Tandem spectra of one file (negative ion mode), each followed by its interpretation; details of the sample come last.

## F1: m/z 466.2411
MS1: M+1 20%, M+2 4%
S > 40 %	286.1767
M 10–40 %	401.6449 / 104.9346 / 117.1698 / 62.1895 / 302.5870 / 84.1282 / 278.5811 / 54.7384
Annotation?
Ion formula probably C17H41NO11P-. Another ion of the same compound would help confirm this. Some main peaks are unassigned, so the spectrum may be mixed. tR 2.4 min. Collision energy 57.

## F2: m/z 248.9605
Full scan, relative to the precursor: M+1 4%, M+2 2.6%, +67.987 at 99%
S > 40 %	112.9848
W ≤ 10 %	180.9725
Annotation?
Likely inorganic or metal-containing ion. tR 2.5 min. Collision energy 57.

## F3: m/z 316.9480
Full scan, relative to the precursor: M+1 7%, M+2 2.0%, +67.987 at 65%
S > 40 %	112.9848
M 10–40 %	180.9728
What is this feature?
Likely salt cluster ion: C5HO6F6Na2-. tR 2.5 min. Collision energy 57.

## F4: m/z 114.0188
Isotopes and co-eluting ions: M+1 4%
S > 40 %	70.0289 [C3H4NO- (loss of CO2)]
M 10–40 %	69.9982 / 68.9948 / 114.0192 [C4H4NO3- (precursor)]
Identity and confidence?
C4H4NO3-; most likely C4H5NO3 as [M-H]-. No structure assigned. tR 2.4 min. Collision energy 57.
Chance of each structure for C4H5NO3 [M-H]-: Maleamic acid, NC(=O)C=CC(=O)O, p=0.37; 4-hydroxyiminobut-2-enoic acid, O=C(O)C=CC=NO, p=0.05; 4-oxoazetidine-2-carboxylic acid, O=C1CC(C(=O)O)N1, p=0.05; something else, p=0.53

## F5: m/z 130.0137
S > 40 %	100.0032 [C3H2NO3- (loss of CH2O)] / 72.0080 [C2H2NO2- (loss of C2H2O2)]
M 10–40 %	87.2316
What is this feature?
C4H4NO4-; most likely C4H5NO4 as [M-H]-. No structure assigned. The spectrum may be mixed. tR 2.4 min. Collision energy 57.

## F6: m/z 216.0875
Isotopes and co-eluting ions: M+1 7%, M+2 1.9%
S > 40 %	216.0878 [C9H14NO5- (precursor)] / 128.0344 [C5H6NO3- (loss of C4H8O2)] / 102.0552 [C4H8NO2-] / 87.0443 [C4H7O2-] / 172.0974 [C8H14NO3- (loss of CO2)]
M 10–40 %	198.0766 [C9H12NO4- (loss of H2O)] / 128.1072 [C7H14NO- (loss of C2O4)] / 86.0599 [C4H8NO- (piece *NC(=O)CCC)]
W ≤ 10 %	116.0710 [C5H10NO2-] / 177.9573 / 116.1134
Best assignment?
[M-H]- of C9H15NO5, probably 2-(butanoylamino)pentanedioic acid, CCCC(=O)NC(CCC(=O)O)C(=O)O. Likely class: Carboxylic acids and derivatives. tR 2.5 min. Collision energy 57.
Chance of each structure for C9H15NO5 [M-H]-: 2-(butanoylamino)pentanedioic acid, CCCC(=O)NC(CCC(=O)O)C(=O)O, p=0.72; 2-(2-methylpropanoylamino)pentanedioic acid, CC(C)C(=O)NC(CCC(=O)O)C(=O)O (in silico), p=0.05; something else, p=0.23

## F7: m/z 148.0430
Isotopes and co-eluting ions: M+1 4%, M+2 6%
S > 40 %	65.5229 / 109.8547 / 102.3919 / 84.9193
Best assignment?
Ion formula probably C5H10NO2S-. This scan alone may not settle the call. Some main peaks are unassigned, so the spectrum may be mixed. tR 2.4 min. Collision energy 57.

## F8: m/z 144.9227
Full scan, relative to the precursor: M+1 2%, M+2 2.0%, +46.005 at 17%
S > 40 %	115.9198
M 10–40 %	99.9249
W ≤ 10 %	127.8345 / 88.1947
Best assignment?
Likely iron adduct ion: FeC2HO4-. This scan alone may not settle the call. tR 2.5 min. Collision energy 57.

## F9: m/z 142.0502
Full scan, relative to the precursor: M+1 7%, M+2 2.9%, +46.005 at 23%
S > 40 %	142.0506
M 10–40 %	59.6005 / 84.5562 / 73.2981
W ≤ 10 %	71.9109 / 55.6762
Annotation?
Ion formula probably C6H8NO3-. Another ion of the same compound would help confirm this. tR 2.5 min. Collision energy 57.

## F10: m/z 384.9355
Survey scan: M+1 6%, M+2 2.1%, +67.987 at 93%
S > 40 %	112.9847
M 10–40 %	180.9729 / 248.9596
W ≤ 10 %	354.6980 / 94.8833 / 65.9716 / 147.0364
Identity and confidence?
Likely salt cluster ion: C6O6F9Na2-. tR 2.5 min. Collision energy 57.

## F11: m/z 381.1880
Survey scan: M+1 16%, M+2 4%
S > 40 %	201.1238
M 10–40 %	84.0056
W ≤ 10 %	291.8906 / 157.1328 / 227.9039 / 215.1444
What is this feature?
Neutral losses: C6H12O6 to 201.1238. Formula: undetermined. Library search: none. tR 2.5 min. Collision energy 57.

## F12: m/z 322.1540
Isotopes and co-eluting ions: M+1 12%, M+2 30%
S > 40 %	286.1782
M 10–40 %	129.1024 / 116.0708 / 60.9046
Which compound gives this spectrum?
C13H25ClN3O4-; most likely C13H25N3O4 as [M+Cl]-. No structure assigned. tR 2.4 min. Collision energy 57.

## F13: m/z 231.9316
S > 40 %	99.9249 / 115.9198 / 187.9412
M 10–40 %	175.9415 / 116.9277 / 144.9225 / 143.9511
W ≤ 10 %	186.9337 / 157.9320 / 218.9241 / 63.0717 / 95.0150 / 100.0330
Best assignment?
Likely inorganic or metal-containing ion. tR 2.5 min. Collision energy 57.

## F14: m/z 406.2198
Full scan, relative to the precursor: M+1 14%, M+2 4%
S > 40 %	119.0346 [C4H7O4-] / 286.1772 [C11H29NO5P-]
M 10–40 %	247.0934 [C7H20O7P-] / 118.9413 / 395.2581 / 56.0716 / 105.9017
What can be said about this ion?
Ion formula probably C15H37NO9P-. This scan alone may not settle the call. tR 2.4 min. Collision energy 57.

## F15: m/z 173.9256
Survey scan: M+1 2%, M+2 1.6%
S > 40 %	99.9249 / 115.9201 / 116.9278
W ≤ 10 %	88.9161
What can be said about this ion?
Likely metal adduct ion. tR 2.5 min. Collision energy 57.

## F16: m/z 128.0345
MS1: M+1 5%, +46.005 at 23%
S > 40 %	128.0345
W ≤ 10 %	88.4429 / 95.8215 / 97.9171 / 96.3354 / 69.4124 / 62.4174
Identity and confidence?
The ion is C5H6NO3-. This scan alone may not settle the call. tR 2.5 min. Collision energy 57.

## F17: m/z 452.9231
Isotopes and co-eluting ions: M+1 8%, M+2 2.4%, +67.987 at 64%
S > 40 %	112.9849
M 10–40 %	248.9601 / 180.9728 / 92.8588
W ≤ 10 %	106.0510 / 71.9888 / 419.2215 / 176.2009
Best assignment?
Likely inorganic or metal-containing ion. tR 2.5 min. Collision energy 57.

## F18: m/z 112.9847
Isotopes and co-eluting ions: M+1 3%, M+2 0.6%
S > 40 %	68.9948 [CF3- (loss of CO2)]
W ≤ 10 %	112.9851 [C2F3O2- (precursor)]
Annotation?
[M-H]- of C2HF3O2, probably Trifluoroacetic acid, O=C(O)C(F)(F)F. Likely class: Carboxylic acids and derivatives. tR 2.5 min. Collision energy 57.
Chance of each structure for C2HF3O2 [M-H]-: Trifluoroacetic acid, O=C(O)C(F)(F)F, p=0.82; something else, p=0.18

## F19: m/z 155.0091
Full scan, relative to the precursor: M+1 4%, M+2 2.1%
S > 40 %	111.0192 [C4H3N2O2- (loss of CO2)]
Which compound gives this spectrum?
[M-H]- of C5H4N2O4; best candidate, uncertain: Orotic acid, O=C(O)c1cc(O)nc(O)n1. Likely class: Diazines. tR 2.4 min. Collision energy 57.
Chance of each structure for C5H4N2O4 [M-H]-: Orotic acid, O=C(O)c1cc(O)nc(O)n1, p=0.56; something else, p=0.44

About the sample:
Mass spectrometer: Thermo Q Exactive HF hybrid Orbitrap
Run type: medium control
Dose: 20 µM
Material: bacterial growth medium
Treatment: Clonidinehydrochloride
Medium: Brain Heart Infusion
This injection: sample source: bacterial growth media
Dataset: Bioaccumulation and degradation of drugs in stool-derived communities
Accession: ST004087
